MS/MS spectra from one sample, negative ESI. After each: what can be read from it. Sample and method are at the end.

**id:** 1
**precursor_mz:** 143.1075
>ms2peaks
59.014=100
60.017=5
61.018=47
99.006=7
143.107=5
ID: Tentative composition C8H15O2-. Confidence 0.62. The spectrum may be mixed. Observed at 7.4 min. Energy setting: 35.
Fragment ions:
  143.107: C8H15O2- precursor
  59.014: C2H3O2- (C6H12 lost)

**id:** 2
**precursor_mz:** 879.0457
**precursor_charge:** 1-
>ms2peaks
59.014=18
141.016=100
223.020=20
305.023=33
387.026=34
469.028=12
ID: Likely salt cluster ion: C22H33O22Na10-. Confidence 0.92. Observed at 7.4 min. Energy setting: 35.

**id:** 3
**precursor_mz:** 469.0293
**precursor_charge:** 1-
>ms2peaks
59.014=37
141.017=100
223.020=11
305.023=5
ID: Likely salt cluster ion: C12H18O12Na5-. Confidence 0.92. Observed at 7.4 min. Energy setting: 35.

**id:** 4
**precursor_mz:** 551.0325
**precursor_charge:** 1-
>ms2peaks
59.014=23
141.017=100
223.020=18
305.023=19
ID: Likely salt cluster ion: C14H21O14Na6-. Confidence 0.94. Observed at 7.4 min. Energy setting: 35.

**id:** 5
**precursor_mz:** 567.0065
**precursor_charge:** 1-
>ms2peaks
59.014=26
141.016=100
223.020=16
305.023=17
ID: Likely salt cluster ion: C12H21O16PNa5-. Confidence 0.65. Observed at 7.5 min. Energy setting: 35.

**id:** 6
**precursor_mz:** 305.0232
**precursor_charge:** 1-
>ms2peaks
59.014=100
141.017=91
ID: Likely salt cluster ion: C8H12O8Na3-. Confidence 0.97. Observed at 7.5 min. Energy setting: 35.

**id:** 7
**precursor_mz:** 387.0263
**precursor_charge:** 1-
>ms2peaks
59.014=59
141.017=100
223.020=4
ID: Likely salt cluster ion: C10H15O10Na4-. Confidence 0.86. Observed at 7.5 min. Energy setting: 35.

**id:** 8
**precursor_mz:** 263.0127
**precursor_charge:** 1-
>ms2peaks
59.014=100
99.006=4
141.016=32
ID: Likely salt cluster ion: C6H10O7Na3-. Confidence 0.97. Observed at 7.5 min. Energy setting: 35.

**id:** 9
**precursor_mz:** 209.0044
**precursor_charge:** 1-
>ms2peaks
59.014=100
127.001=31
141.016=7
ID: Likely salt cluster ion: C5H7O6Na2-. Confidence 0.97. Observed at 7.5 min. Energy setting: 35.

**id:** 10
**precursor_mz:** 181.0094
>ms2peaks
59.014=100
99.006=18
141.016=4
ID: Likely salt cluster ion: C4H7O5Na2-. Confidence 0.97. Observed at 7.5 min. Energy setting: 35.

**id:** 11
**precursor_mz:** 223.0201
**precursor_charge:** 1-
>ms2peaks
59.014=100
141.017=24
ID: Likely salt cluster ion: C6H9O6Na2-. Confidence 0.97. Observed at 7.5 min. Energy setting: 35.

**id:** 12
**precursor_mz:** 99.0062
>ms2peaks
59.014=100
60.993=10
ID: Likely salt cluster ion: C2H4O3Na-. A better scan would help confirm this. Confidence 0.95. Observed at 7.5 min. Energy setting: 35.

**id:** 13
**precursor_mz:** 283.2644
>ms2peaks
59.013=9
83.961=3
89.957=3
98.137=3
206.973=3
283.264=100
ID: C18H35O2-; most likely C18H36O2 as [M-H]-. No structure assigned. Observed at 7.5 min. Energy setting: 35.

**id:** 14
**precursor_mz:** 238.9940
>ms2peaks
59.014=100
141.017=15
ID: Likely salt cluster ion: C4H9O8PNa-. Confidence 0.97. Observed at 7.5 min. Energy setting: 35.

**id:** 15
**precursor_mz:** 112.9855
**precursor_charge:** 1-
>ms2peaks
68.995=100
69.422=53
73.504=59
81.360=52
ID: Tentative composition C2F3O2-. A better scan would help confirm this. Much of the strong signal is not assigned to this ion. Observed at 7.6 min. Energy setting: 35.

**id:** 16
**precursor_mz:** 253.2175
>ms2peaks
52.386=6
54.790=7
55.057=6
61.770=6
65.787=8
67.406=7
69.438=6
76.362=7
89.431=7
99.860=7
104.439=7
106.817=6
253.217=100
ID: Tentative composition C16H29O2-. A better scan would help confirm this. Observed at 7.6 min. Energy setting: 35.

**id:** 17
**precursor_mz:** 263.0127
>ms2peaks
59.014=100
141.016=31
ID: Likely salt cluster ion: C6H10O7Na3-. Confidence 0.97. The spectrum may be mixed. Observed at 7.6 min. Energy setting: 35.

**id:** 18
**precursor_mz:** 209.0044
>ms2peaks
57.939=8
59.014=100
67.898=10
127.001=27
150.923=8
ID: Likely salt cluster ion: C5H7O6Na2-. Confidence 0.96. Observed at 7.6 min. Energy setting: 35.

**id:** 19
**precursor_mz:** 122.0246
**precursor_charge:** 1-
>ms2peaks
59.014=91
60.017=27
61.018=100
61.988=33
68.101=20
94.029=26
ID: Tentative composition C6H4NO2-. Observed at 7.6 min. Energy setting: 35.

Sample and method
Organism or sample type: Vibrio cholerae
Acquired on: Thermo Fusion Orbitrap
Material: bacterial cells
Strain: N16961 background
Method: hilic neg
Project: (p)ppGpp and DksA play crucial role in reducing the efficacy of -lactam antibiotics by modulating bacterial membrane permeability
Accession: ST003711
